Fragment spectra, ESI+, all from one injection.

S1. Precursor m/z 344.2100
309.2057[33]
309.1692[47] (C17H25O5+ (loss of H2O + NH3))
291.1953[49]
267.1590[60] (C15H23O4+ (loss of C2H7NO2))
209.1538[54] (C13H21O2+)
183.1018[48] (C10H15O3+)
163.0756[100] (C10H11O2+)
155.1069[37] (C9H15O2+)
141.0911[75] (C8H13O2+)
139.0755[33] (C8H11O2+)
127.1119[48] (C8H15O+)
125.0962[50]
123.0806[62]
119.0857[33] (C9H11+)
111.0805[34] (C7H11O+)
107.0857[43] (C8H11+)
99.0442[53] (C5H7O2+)
97.0649[50] (C6H9O+)
95.0856[45] (C7H11+)
93.0700[35] (C7H9+)
81.0701[39] (C6H9+)
71.0495[56] (C4H7O+)
Call: C17H30NO6+; most likely C17H26O6 as [M+NH4]+. No structure assigned. This scan alone may not settle the call. It comes off at 2.7 min.

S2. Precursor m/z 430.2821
377.2328[20] (C22H33O5+ (loss of 2 H2O + NH3))
349.2010[20] (C20H29O5+ (loss of C2H11NO2))
227.1279[44] (C12H19O4+)
209.1174[22] (C12H17O3+)
189.1124[38] (C9H17O4+)
167.0705[47] (C9H11O3+)
153.0912[21] (C9H13O2+)
143.1069[22] (C8H15O2+)
139.0755[100] (C8H11O2+)
135.0806[21] (C9H11O+)
127.0756[22] (C7H11O2+)
125.0963[89]
123.0806[30]
121.0649[21] (C8H9O+)
111.0805[28] (C7H11O+)
109.0650[21] (C7H9O+)
107.0856[35] (C8H11+)
99.0442[37] (C5H7O2+)
97.1013[55] (C7H13+)
95.0856[33] (C7H11+)
93.0700[37] (C7H9+)
83.0857[26] (C6H11+)
Call: C22H40NO7+; most likely C22H36O7 as [M+NH4]+. No structure assigned. It comes off at 2.7 min.

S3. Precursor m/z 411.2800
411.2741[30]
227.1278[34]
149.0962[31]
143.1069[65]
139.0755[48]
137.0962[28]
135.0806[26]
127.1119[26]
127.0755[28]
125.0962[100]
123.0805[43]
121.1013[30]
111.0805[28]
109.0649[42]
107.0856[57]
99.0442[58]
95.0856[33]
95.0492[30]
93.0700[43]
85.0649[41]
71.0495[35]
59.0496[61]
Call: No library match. Formula: undetermined. Low-mass fragments fit 107.0856 C8H11+, 95.0856 C7H11+, 93.0700 C7H9+, 59.0496 C3H7O+. It comes off at 2.7 min.

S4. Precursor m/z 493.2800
493.2796[100] (C27H41O8+ precursor)
475.2638[10]
269.1382[9] (C14H21O5+)
245.1383[27] (C12H21O5+)
227.1281[31] (C12H19O4+)
189.1126[22] (C9H17O4+)
167.1069[12] (C10H15O2+)
153.0914[9] (C9H13O2+)
149.0964[18] (C10H13O+)
125.0963[31]
123.0807[12]
121.1015[17]
119.0857[9] (C9H11+)
109.0650[13] (C7H9O+)
107.0856[15] (C8H11+)
99.0441[13] (C5H7O2+)
97.1014[18] (C7H13+)
97.0649[9] (C6H9O+)
95.0493[11] (C6H7O+)
93.0700[13] (C7H9+)
81.0702[11] (C6H9+)
59.0496[9] (C3H7O+)
Call: Ion formula probably C27H41O8+. This scan alone may not settle the call. It comes off at 2.7 min.

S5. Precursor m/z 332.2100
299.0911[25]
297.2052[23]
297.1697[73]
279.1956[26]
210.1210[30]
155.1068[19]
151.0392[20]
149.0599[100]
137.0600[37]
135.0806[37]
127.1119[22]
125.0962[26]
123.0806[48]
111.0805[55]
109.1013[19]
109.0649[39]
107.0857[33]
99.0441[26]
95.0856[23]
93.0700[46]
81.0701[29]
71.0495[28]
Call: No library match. Formula: undetermined. Low-mass fragments fit 109.1013 C8H13+, 107.0857 C8H11+, 95.0856 C7H11+, 93.0700 C7H9+, 81.0701 C6H9+. It comes off at 2.7 min.

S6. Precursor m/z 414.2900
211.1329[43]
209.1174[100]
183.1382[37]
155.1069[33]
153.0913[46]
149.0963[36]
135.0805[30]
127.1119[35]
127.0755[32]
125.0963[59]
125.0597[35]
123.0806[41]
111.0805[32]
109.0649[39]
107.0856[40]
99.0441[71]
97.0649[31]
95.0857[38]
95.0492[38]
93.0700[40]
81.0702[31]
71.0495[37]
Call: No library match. Formula: undetermined. Low-mass fragments fit 107.0856 C8H11+, 95.0857 C7H11+, 93.0700 C7H9+, 81.0702 C6H9+. It comes off at 2.7 min.

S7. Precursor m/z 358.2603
305.1744[11]
296.1934[16]
295.1900[79] (C17H27O4+ (loss of C2H9NO))
277.1799[17] (C17H25O3+ (loss of C2H11NO2))
210.1208[15]
209.1174[100]
155.1068[19] (C9H15O2+)
153.0911[16] (C9H13O2+)
135.0805[11] (C9H11O+)
127.1118[20] (C8H15O+)
125.0962[17]
125.0598[12] (C7H9O2+)
123.0805[16]
121.1012[11]
109.0649[13] (C7H9O+)
107.0856[14] (C8H11+)
99.0442[15] (C5H7O2+)
95.0856[17] (C7H11+)
95.0492[11] (C6H7O+)
93.0699[11] (C7H9+)
81.0701[12] (C6H9+)
71.0494[14] (C4H7O+)
Call: Ion formula probably C19H36NO5+. It comes off at 2.7 min.

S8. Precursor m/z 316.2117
282.1779[21]
281.1746[100] (C16H25O4+ (loss of H2O + NH3))
263.1641[46] (C16H23O3+ (loss of 2 H2O + NH3))
245.1538[31] (C16H21O2+ (loss of H9NO3))
221.1538[15] (C14H21O2+ (loss of C2H9NO3))
211.0756[17]
195.1018[40]
183.1019[16] (C10H15O3+)
177.0912[23]
155.1068[51] (C9H15O2+)
149.0600[47] (C9H9O2+)
135.0806[11] (C9H11O+)
127.1118[56] (C8H15O+)
125.0963[11]
107.0857[12] (C8H11+)
105.0336[19] (C7H5O+)
99.0441[23] (C5H7O2+)
95.0856[10] (C7H11+)
95.0492[14] (C6H7O+)
81.0701[12] (C6H9+)
74.0603[11]
71.0495[20] (C4H7O+)
Call: C16H30NO5+; most likely C16H26O5 as [M+NH4]+. No structure assigned. It comes off at 2.7 min.

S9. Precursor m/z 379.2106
379.2104[100] (C19H32NaO6+ precursor)
153.0912[10] (C9H13O2+)
149.0963[8] (C10H13O+)
147.1169[8] (C11H15+)
135.0805[9] (C9H11O+)
133.1014[9] (C10H13+)
127.1119[9] (C8H15O+)
127.0755[9] (C7H11O2+)
125.0962[34]
123.0806[12]
121.1013[8]
111.0805[8] (C7H11O+)
109.1013[10] (C8H13+)
109.0650[10] (C7H9O+)
107.0856[15] (C8H11+)
99.0442[14] (C5H7O2+)
95.0856[16] (C7H11+)
95.0493[8] (C6H7O+)
93.0700[11] (C7H9+)
85.0650[8] (C5H9O+)
81.0701[12] (C6H9+)
71.0494[9] (C4H7O+)
Call: Ion formula probably C19H32NaO6+. Another ion of the same compound would help confirm this. It comes off at 2.7 min.

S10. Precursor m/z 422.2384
388.2055[17]
387.2018[72] (C19H31O8+ (loss of H2O + NH3))
269.1748[19] (C15H25O4+)
245.1385[35] (C12H21O5+)
231.1227[13] (C11H19O5+)
228.1314[13]
227.1282[100] (C12H19O4+)
217.1074[29] (C10H17O5+)
213.1124[35] (C11H17O4+)
199.0967[34] (C10H15O4+)
189.1124[33] (C9H17O4+)
175.0969[15] (C8H15O4+)
143.0705[43] (C7H11O3+)
125.0963[40]
125.0599[13] (C7H9O2+)
111.0806[13] (C7H11O+)
107.0856[11] (C8H11+)
97.1013[23] (C7H13+)
97.0649[11] (C6H9O+)
83.0858[22] (C6H11+)
81.0701[12] (C6H9+)
69.0703[18] (C5H9+)
Call: Ion formula probably C19H36NO9+. It comes off at 2.7 min.

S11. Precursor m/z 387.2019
387.2032[38] (C19H31O8+ precursor)
227.1281[33] (C12H19O4+)
199.0966[13] (C10H15O4+)
189.1124[44] (C9H17O4+)
175.0970[20] (C8H15O4+)
161.0812[19] (C7H13O4+)
153.0912[14] (C9H13O2+)
143.0705[100] (C7H11O3+)
125.0963[79]
125.0599[21] (C7H9O2+)
111.0806[27] (C7H11O+)
107.0857[28] (C8H11+)
99.0442[18] (C5H7O2+)
97.1014[57] (C7H13+)
97.0650[27] (C6H9O+)
93.0700[15] (C7H9+)
83.0857[51] (C6H11+)
81.0701[19] (C6H9+)
79.0545[20] (C6H7+)
69.0703[49] (C5H9+)
67.0546[13] (C5H7+)
55.0548[21] (C4H7+)
Call: C19H31O8+; most likely C19H30O8 as [M+H]+. No structure assigned. It comes off at 2.7 min.

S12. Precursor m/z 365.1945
365.1938[33] (C20H29O6+ precursor)
347.1853[5] (C20H27O5+ (loss of H2O))
303.1591[7] (C18H23O4+ (loss of C2H6O2))
277.1433[15] (C16H21O4+ (loss of C4H8O2))
260.1363[18]
259.1329[100] (C16H19O3+)
241.1228[7]
195.0999[5]
165.0548[5] (C9H9O3+)
149.0598[8] (C9H9O2+)
135.0442[5] (C8H7O2+)
123.0806[4]
121.0285[6] (C7H5O2+)
117.0700[11] (C9H9+)
99.0441[5] (C5H7O2+)
Call: Ion formula probably C20H29O6+. This scan alone may not settle the call. It comes off at 2.7 min.

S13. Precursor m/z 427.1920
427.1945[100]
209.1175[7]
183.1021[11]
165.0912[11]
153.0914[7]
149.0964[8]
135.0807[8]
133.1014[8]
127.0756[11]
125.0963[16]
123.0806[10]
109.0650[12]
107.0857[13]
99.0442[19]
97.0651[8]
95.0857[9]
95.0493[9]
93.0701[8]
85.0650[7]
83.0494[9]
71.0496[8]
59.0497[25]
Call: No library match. Tentative formulas, best first: C28H27O4+ (score 0.18, explains 100%); C16H31N2O11+ (score 0.10, explains 100%). Low-mass fragments fit 133.1014 C10H13+, 107.0857 C8H11+, 95.0857 C7H11+, 93.0701 C7H9+, 59.0497 C3H7O+. It comes off at 2.7 min.

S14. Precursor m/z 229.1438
229.1435[81] (C12H21O4+ precursor)
195.1383[9]
175.1118[8] (C12H15O+ (loss of 3 H2O))
173.1175[27] (C9H17O3+ (loss of C3H4O))
165.1277[19] (C11H17O+ (loss of CH2O2 + H2O))
155.1069[11] (C9H15O2+ (loss of C3H6O2))
147.1170[38] (C11H15+ (loss of CH6O4))
137.0963[9] (C9H13O+ (loss of C3H8O3))
123.1169[12] (C9H15+)
119.0856[14] (C9H11+)
110.1047[15]
109.1013[100] (C8H13+)
107.0857[9] (C8H11+)
105.0700[8] (C8H9+)
95.0856[13] (C7H11+)
91.0543[8] (C7H7+)
86.0602[22]
83.0857[9] (C6H11+)
81.0701[21] (C6H9+)
71.0495[9] (C4H7O+)
67.0546[56] (C5H7+)
57.0340[13] (C3H5O+)
Call: C12H21O4+; most likely C12H20O4 as [M+H]+. No structure assigned. It comes off at 2.7 min.

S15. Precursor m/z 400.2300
365.1955[42] (C20H29O6+ (loss of H2O + NH3))
347.1860[46] (C20H27O5+ (loss of 2 H2O + NH3))
267.1592[24] (C15H23O4+)
259.1328[100]
209.1174[42] (C12H17O3+)
183.1019[50] (C10H15O3+)
167.1067[20] (C10H15O2+)
165.0913[35] (C10H13O2+)
149.0963[21] (C10H13O+)
137.0963[23] (C9H13O+)
137.0601[21] (C8H9O2+)
125.0962[35]
123.0806[34]
111.0805[22] (C7H11O+)
109.0650[30] (C7H9O+)
107.0857[27] (C8H11+)
99.0442[79] (C5H7O2+)
95.0856[23] (C7H11+)
95.0492[22] (C6H7O+)
93.0700[25] (C7H9+)
81.0702[32] (C6H9+)
71.0495[30] (C4H7O+)
Call: C20H34NO7+; most likely C20H30O7 as [M+NH4]+. No structure assigned. It comes off at 2.8 min.

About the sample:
Sample origin: Homo sapiens
MS platform: Q Exactive
Study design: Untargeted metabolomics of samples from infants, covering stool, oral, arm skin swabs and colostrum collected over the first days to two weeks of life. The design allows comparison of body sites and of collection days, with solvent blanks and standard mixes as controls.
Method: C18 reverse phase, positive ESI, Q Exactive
Extract: ethanol-water (9:1)
Material: arm skin swab
